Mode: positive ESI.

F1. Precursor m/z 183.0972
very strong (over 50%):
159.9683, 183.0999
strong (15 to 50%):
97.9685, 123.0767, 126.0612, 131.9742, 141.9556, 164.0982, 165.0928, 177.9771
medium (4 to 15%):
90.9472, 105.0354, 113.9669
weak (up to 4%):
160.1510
Likely inorganic or metal-containing ion. Eluted at 98 s.

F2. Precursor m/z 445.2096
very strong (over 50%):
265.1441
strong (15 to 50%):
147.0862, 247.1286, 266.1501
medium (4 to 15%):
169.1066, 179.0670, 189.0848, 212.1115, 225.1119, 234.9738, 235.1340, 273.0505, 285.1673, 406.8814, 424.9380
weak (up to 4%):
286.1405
Ion C21H33O10+, likely [M+H]+ of C21H32O10; structure open. This scan alone may not settle the call. Eluted at 163 s.
Peaks:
  285.1673 C15H25O5+
  265.1441 C15H21O4+
  235.1340 C14H19O3+
  225.1119 C12H17O4+

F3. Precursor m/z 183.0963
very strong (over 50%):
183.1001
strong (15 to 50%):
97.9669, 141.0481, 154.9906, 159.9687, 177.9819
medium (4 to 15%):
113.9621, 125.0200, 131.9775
Likely inorganic or metal-containing ion. This scan alone may not settle the call. Eluted at 104 s.

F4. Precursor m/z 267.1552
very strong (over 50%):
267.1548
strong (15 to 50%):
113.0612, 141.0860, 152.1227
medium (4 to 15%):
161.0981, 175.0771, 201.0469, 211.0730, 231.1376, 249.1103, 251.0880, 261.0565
Ion formula C13H24NaO4+; adduct and structure open. This scan alone may not settle the call. Eluted at 177 s.

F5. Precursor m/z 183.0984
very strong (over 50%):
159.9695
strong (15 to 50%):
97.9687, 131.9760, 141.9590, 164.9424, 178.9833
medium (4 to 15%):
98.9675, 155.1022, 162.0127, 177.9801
Likely inorganic or metal-containing ion. Eluted at 88 s.

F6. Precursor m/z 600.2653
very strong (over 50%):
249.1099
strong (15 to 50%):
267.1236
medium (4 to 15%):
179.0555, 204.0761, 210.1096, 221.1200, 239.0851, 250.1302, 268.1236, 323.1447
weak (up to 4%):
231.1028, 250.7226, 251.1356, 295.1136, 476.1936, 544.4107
Tentatively Lyoniresinol 9'-glucoside, COc1cc(C2c3c(cc(OC)c(O)c3OC)CC(CO)C2COC2OC(CO)C(O)C(O)C2O)cc(OC)c1O or a related isomer (C28H38O13, [M+NH4]+). Eluted at 173 s.

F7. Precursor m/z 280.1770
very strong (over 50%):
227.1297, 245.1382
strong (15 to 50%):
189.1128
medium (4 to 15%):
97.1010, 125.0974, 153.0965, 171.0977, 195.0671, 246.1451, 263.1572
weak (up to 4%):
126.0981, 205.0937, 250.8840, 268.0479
A weak lead: MG 9:1;O2, C12H22O6, [M+NH4]+. This scan alone may not settle the call. Eluted at 190 s.
Peaks:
  245.1382 C12H21O5+ (loss of H2O + NH3)
  189.1128 C9H17O4+ (loss of C3H9NO2)
  97.1010 C7H13+

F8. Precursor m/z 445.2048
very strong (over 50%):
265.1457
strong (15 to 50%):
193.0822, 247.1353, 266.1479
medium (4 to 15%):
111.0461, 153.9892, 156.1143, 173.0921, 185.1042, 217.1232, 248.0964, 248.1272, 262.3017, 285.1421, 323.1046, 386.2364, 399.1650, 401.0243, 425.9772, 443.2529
Ion formula C21H33O10+; adduct and structure open. This scan alone may not settle the call. Eluted at 162 s.

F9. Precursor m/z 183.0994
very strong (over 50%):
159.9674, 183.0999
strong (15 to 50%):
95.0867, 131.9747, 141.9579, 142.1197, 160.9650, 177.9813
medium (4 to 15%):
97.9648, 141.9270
Tentative composition C6H11N6O+. This scan alone may not settle the call. Some main peaks are unassigned, so the spectrum may be mixed. Eluted at 88 s.

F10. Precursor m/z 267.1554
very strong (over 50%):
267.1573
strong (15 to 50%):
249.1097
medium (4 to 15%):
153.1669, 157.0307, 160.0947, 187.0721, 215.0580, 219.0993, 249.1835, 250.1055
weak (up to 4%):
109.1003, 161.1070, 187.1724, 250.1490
Tentative composition C13H24NaO4+. This scan alone may not settle the call. Eluted at 185 s.

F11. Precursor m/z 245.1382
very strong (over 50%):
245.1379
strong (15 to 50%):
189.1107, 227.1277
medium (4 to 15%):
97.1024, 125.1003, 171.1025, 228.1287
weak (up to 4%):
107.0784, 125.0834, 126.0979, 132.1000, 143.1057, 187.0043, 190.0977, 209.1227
Ion formula C12H21O5+; adduct and structure open. This scan alone may not settle the call. Eluted at 190 s.
Peaks:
  245.1379 precursor
  227.1277 C12H19O4+ (loss of H2O)
  189.1107 C9H17O4+ (loss of C3H4O)
  171.1025 C9H15O3+ (loss of C3H6O2)
  143.1057 C8H15O2+

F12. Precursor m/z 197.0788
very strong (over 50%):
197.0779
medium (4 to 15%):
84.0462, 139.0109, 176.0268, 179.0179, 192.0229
Tentative composition C8H14NaO4+. This scan alone may not settle the call. Eluted at 169 s.

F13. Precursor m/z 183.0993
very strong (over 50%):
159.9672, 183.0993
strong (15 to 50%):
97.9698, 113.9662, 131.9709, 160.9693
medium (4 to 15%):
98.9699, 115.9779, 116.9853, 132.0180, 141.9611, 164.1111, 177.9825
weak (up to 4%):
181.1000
Likely inorganic or metal-containing ion. Eluted at 103 s.

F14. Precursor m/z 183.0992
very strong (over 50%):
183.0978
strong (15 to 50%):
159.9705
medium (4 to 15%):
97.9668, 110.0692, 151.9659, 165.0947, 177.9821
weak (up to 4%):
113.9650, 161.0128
Tentative composition C8H16NaO3+. This scan alone may not settle the call. Eluted at 106 s.

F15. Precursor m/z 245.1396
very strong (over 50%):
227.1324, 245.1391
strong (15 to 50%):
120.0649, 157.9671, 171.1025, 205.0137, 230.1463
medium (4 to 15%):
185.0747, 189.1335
Tentative composition C12H21O5+. This scan alone may not settle the call. Eluted at 183 s.

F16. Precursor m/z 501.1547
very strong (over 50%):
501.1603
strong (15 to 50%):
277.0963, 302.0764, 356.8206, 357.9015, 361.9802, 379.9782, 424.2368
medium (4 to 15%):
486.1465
Tentative composition C20H30NaO13+. This ion alone may not settle the call. Eluted at 145 s.

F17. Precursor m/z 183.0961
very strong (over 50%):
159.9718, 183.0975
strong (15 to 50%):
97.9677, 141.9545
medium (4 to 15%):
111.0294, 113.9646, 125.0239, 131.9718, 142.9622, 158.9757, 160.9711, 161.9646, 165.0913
Likely inorganic or metal-containing ion. This scan alone may not settle the call. Eluted at 93 s.

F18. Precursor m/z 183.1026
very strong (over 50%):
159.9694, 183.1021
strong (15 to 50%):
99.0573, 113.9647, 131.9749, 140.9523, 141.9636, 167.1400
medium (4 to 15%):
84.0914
Likely inorganic or metal-containing ion. Eluted at 94 s.

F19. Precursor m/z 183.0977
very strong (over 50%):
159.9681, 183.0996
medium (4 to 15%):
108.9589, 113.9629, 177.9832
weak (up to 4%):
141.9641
Likely inorganic or metal-containing ion. Eluted at 107 s.

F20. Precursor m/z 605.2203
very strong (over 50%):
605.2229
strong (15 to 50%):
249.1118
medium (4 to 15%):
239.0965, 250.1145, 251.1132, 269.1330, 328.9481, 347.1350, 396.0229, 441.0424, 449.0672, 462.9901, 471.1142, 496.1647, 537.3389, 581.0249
Tentative composition C28H38NaO13+. This scan alone may not settle the call. Eluted at 173 s.

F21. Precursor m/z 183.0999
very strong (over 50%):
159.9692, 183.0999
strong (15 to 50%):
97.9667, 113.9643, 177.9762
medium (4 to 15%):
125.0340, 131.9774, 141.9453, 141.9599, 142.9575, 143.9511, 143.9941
Likely inorganic or metal-containing ion. Eluted at 104 s.

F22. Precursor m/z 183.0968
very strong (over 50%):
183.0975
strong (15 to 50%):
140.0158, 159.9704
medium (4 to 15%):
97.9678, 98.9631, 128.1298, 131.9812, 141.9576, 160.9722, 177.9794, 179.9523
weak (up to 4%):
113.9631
Likely inorganic or metal-containing ion. This scan alone may not settle the call. Eluted at 109 s.

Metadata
MS platform: maXis
Run type: blank
Dataset: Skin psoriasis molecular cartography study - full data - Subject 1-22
Keywords: Skin, Psoriasis
